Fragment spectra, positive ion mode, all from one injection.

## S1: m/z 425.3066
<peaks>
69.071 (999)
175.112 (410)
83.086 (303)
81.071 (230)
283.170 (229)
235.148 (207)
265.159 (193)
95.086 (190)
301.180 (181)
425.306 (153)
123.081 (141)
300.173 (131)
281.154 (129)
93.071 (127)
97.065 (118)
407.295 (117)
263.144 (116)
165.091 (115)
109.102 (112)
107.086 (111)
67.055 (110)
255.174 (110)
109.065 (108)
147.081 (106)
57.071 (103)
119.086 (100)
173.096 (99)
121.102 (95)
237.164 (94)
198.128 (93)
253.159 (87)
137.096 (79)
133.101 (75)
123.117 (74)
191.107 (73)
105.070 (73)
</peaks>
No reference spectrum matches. No formula scored well. Fragments with one fitting formula: 137.096 C9H13O+, 133.101 C10H13+, 123.117 C9H15+, 123.081 C8H11O+, 121.102 C9H13+, 119.086 C9H11+, 109.102 C8H13+, 109.065 C7H9O+, 107.086 C8H11+, 105.070 C8H9+, 97.065 C6H9O+, 95.086 C7H11+, 93.071 C7H9+. Observed at 2943 s.

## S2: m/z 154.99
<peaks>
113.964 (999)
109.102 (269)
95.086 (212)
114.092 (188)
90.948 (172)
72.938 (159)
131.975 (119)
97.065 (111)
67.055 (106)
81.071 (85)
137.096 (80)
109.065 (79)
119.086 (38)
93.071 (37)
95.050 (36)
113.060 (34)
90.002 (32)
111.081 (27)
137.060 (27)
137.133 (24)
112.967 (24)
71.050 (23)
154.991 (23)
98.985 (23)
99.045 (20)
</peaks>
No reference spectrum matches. No formula scored well. Observed at 2944 s.

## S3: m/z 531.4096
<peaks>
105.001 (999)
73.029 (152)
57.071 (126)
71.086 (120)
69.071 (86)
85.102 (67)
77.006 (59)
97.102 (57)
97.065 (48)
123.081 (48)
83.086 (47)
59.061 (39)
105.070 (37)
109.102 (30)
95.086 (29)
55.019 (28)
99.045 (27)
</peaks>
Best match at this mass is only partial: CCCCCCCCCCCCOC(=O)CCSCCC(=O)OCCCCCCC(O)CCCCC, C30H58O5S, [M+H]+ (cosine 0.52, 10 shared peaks). No formula scored well. Fragments with one fitting formula: 97.102 C7H13+. Observed at 2944 s.

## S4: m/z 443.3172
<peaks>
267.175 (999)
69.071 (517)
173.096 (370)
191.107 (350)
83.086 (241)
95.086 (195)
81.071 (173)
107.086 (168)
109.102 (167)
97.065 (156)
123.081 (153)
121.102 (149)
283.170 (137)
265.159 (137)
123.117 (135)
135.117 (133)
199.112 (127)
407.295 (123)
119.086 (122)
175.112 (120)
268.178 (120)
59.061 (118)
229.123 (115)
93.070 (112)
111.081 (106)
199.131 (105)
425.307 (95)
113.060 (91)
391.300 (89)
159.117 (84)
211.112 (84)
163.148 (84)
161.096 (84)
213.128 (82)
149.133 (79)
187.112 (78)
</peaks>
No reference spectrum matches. No formula scored well. Fragments with one fitting formula: 163.148 C12H19+, 159.117 C12H15+, 149.133 C11H17+, 135.117 C10H15+, 123.117 C9H15+, 123.081 C8H11O+, 121.102 C9H13+, 119.086 C9H11+, 113.060 C6H9O2+, 111.081 C7H11O+, 109.102 C8H13+, 107.086 C8H11+, 97.065 C6H9O+, 95.086 C7H11+, 93.070 C7H9+. Observed at 2946 s.

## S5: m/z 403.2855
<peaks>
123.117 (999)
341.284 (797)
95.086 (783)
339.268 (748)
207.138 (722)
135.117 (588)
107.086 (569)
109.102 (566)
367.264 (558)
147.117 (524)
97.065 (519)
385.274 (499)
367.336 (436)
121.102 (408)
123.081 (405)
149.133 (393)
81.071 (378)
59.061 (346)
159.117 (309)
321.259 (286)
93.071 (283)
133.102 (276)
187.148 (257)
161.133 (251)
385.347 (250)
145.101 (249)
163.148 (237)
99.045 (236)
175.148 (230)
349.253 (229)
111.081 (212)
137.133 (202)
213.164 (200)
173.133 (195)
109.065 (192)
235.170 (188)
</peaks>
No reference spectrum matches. No formula scored well. Fragments with one fitting formula: 173.133 C13H17+, 163.148 C12H19+, 161.133 C12H17+, 159.117 C12H15+, 149.133 C11H17+, 147.117 C11H15+, 145.101 C11H13+, 137.133 C10H17+, 135.117 C10H15+, 133.102 C10H13+, 123.117 C9H15+, 123.081 C8H11O+, 121.102 C9H13+, 111.081 C7H11O+, 109.102 C8H13+, 109.065 C7H9O+, 107.086 C8H11+, 97.065 C6H9O+, 95.086 C7H11+. Observed at 2947 s.

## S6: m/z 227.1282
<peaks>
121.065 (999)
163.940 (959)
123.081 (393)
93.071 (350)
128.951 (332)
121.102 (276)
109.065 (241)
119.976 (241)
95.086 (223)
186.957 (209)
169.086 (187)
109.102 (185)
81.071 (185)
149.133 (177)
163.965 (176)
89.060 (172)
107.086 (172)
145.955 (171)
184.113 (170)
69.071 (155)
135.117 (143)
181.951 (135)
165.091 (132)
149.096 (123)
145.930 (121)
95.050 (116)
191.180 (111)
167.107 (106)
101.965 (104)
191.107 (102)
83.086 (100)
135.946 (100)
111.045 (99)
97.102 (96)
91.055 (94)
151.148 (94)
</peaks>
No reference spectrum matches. No formula scored well. Fragments with one fitting formula: 151.148 C11H19+, 149.133 C11H17+, 149.096 C10H13O+, 135.117 C10H15+, 123.081 C8H11O+, 121.102 C9H13+, 121.065 C8H9O+, 111.045 C6H7O2+, 109.102 C8H13+, 109.065 C7H9O+, 107.086 C8H11+, 97.102 C7H13+, 95.086 C7H11+, 93.071 C7H9+. Observed at 2947 s.

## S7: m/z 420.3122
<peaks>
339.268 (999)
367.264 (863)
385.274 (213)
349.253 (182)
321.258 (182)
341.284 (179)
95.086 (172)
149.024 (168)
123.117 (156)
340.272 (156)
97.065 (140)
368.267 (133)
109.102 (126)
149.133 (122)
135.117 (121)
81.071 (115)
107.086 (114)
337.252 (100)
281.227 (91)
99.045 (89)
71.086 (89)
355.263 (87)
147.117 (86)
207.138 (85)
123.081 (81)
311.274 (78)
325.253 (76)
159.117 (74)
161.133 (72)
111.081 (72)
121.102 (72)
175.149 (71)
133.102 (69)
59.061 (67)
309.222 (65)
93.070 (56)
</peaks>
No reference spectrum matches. No formula scored well. Fragments with one fitting formula: 161.133 C12H17+, 159.117 C12H15+, 149.133 C11H17+, 147.117 C11H15+, 135.117 C10H15+, 133.102 C10H13+, 123.117 C9H15+, 123.081 C8H11O+, 121.102 C9H13+, 111.081 C7H11O+, 109.102 C8H13+, 107.086 C8H11+, 99.045 C5H7O2+, 97.065 C6H9O+, 95.086 C7H11+, 93.070 C7H9+. Observed at 2948 s.

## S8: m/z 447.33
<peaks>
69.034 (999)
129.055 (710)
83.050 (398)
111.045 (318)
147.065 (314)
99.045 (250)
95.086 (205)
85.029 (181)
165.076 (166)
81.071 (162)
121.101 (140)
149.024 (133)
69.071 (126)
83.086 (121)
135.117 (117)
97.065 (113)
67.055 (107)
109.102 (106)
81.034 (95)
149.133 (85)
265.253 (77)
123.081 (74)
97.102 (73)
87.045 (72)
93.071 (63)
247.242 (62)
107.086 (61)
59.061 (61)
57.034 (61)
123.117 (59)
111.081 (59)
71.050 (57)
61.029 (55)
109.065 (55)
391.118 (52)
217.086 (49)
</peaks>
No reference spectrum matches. No formula scored well. Fragments with one fitting formula: 165.076 C6H13O5+, 149.133 C11H17+, 147.065 C6H11O4+, 135.117 C10H15+, 129.055 C6H9O3+, 123.117 C9H15+, 123.081 C8H11O+, 121.101 C9H13+, 111.081 C7H11O+, 111.045 C6H7O2+, 109.102 C8H13+, 109.065 C7H9O+, 99.045 C5H7O2+, 97.102 C7H13+, 97.065 C6H9O+, 95.086 C7H11+, 93.071 C7H9+. Observed at 2948 s.

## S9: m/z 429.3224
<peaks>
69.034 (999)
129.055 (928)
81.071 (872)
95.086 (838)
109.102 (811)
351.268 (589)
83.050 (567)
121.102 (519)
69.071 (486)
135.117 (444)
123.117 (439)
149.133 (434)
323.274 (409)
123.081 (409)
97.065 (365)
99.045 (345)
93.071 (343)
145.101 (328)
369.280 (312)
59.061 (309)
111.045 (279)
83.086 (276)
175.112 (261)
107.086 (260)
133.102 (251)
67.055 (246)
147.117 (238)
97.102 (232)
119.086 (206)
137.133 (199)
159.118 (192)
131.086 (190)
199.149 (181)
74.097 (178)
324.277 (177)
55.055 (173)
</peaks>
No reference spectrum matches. No formula scored well. Fragments with one fitting formula: 159.118 C12H15+, 149.133 C11H17+, 147.117 C11H15+, 145.101 C11H13+, 137.133 C10H17+, 135.117 C10H15+, 133.102 C10H13+, 131.086 C10H11+, 129.055 C6H9O3+, 123.117 C9H15+, 123.081 C8H11O+, 121.102 C9H13+, 119.086 C9H11+, 111.045 C6H7O2+, 109.102 C8H13+, 107.086 C8H11+, 97.102 C7H13+, 97.065 C6H9O+, 95.086 C7H11+, 93.071 C7H9+. Observed at 2949 s.

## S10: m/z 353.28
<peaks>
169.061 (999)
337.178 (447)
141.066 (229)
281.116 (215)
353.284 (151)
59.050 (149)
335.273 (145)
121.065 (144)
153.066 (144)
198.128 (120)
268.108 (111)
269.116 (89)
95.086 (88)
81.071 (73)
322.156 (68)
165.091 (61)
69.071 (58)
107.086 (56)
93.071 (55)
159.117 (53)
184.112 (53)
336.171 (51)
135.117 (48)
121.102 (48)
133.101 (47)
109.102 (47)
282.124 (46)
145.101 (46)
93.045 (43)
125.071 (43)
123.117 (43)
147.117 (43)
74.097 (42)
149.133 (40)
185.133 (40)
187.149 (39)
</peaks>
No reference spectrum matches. No formula scored well. Fragments with one fitting formula: 169.061 C7H9N2O3+, 165.091 C10H13O2+, 159.117 C12H15+, 153.066 C7H9N2O2+, 141.066 C6H9N2O2+, 121.065 C8H9O+, 107.086 C8H11+, 95.086 C7H11+, 93.071 C7H9+. Observed at 2950 s.

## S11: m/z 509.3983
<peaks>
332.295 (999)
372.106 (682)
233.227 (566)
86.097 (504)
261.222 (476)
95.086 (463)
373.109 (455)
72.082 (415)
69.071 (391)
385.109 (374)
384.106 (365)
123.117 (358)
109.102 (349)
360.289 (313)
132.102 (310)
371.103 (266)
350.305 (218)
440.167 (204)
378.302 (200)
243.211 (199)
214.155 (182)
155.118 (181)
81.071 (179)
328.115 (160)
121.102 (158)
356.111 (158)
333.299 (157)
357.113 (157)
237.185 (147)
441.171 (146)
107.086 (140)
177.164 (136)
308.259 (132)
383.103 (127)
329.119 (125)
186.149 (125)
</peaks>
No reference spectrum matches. No formula scored well. Fragments with one fitting formula: 155.118 C8H15N2O+, 132.102 C6H14NO2+, 123.117 C9H15+, 121.102 C9H13+, 109.102 C8H13+, 107.086 C8H11+, 95.086 C7H11+. Observed at 2950 s.

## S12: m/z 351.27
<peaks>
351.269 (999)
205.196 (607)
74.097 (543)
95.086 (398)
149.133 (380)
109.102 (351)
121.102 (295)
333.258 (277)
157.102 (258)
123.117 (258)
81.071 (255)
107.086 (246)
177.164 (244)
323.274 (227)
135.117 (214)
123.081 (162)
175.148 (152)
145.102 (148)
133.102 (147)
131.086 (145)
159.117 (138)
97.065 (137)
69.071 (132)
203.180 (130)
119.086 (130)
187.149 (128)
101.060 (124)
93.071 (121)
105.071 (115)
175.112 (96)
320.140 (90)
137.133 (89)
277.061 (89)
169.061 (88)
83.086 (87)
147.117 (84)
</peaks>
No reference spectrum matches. No formula scored well. Fragments with one fitting formula: 159.117 C12H15+, 157.102 C12H13+, 149.133 C11H17+, 147.117 C11H15+, 145.102 C11H13+, 137.133 C10H17+, 135.117 C10H15+, 133.102 C10H13+, 131.086 C10H11+, 123.117 C9H15+, 123.081 C8H11O+, 121.102 C9H13+, 119.086 C9H11+, 109.102 C8H13+, 107.086 C8H11+, 105.071 C8H9+, 101.060 C5H9O2+, 97.065 C6H9O+, 93.071 C7H9+. Observed at 2951 s.

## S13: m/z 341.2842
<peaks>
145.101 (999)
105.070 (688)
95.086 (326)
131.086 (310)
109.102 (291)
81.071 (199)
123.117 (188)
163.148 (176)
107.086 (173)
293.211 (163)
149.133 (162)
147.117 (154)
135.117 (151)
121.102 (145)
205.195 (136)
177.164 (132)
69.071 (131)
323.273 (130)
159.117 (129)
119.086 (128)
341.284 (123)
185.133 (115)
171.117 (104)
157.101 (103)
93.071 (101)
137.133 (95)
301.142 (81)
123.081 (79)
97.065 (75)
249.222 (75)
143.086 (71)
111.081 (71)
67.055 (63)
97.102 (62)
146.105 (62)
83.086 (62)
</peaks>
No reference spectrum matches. No formula scored well. Fragments with one fitting formula: 171.117 C13H15+, 163.148 C12H19+, 159.117 C12H15+, 157.101 C12H13+, 149.133 C11H17+, 147.117 C11H15+, 145.101 C11H13+, 143.086 C11H11+, 137.133 C10H17+, 135.117 C10H15+, 131.086 C10H11+, 123.117 C9H15+, 123.081 C8H11O+, 121.102 C9H13+, 119.086 C9H11+, 111.081 C7H11O+, 109.102 C8H13+, 107.086 C8H11+, 105.070 C8H9+, 97.102 C7H13+, 97.065 C6H9O+, 95.086 C7H11+. Observed at 2951 s.

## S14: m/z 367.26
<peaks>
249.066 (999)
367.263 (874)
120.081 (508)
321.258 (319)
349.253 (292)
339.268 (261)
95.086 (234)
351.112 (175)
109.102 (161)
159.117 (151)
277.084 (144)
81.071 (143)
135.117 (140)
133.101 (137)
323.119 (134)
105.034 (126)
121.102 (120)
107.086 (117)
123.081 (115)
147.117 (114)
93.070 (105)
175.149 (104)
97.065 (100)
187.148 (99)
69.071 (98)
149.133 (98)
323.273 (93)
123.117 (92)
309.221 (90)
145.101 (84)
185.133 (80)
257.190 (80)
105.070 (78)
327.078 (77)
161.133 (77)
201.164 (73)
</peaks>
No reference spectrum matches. No formula scored well. Fragments with one fitting formula: 161.133 C12H17+, 159.117 C12H15+, 149.133 C11H17+, 147.117 C11H15+, 145.101 C11H13+, 135.117 C10H15+, 133.101 C10H13+, 123.117 C9H15+, 123.081 C8H11O+, 121.102 C9H13+, 120.081 C8H10N+, 109.102 C8H13+, 107.086 C8H11+, 105.070 C8H9+, 97.065 C6H9O+, 95.086 C7H11+, 93.070 C7H9+. Observed at 2955 s.

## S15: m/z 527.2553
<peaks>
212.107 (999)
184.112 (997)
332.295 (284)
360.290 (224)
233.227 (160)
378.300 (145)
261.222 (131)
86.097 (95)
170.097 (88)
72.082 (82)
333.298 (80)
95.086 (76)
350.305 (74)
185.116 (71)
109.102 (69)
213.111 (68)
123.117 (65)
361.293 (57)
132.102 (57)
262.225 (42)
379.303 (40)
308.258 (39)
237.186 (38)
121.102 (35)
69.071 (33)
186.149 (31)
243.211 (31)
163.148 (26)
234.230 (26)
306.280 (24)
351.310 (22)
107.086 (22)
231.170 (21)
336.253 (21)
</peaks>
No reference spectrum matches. No formula scored well. Fragments with one fitting formula: 170.097 C12H12N+, 132.102 C6H14NO2+, 123.117 C9H15+, 109.102 C8H13+, 95.086 C7H11+, 86.097 C5H12N+. Observed at 2956 s.

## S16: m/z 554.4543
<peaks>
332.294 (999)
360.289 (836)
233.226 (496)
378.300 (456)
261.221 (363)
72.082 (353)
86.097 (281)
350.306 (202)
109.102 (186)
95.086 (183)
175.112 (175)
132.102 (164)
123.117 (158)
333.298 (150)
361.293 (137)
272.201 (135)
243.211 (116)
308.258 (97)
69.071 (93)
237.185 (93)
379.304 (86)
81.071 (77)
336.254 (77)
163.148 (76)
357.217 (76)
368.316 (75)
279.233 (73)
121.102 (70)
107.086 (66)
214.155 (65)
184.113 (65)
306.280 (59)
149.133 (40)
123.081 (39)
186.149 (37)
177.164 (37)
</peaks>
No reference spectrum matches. No formula scored well. Fragments with one fitting formula: 163.148 C12H19+, 132.102 C6H14NO2+, 123.117 C9H15+, 121.102 C9H13+, 109.102 C8H13+, 107.086 C8H11+, 95.086 C7H11+. Observed at 2956 s.

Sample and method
Species: Aspergillus terreus
Acquired on: Q Exactive
Project: FAC-MS A terreus
MassIVE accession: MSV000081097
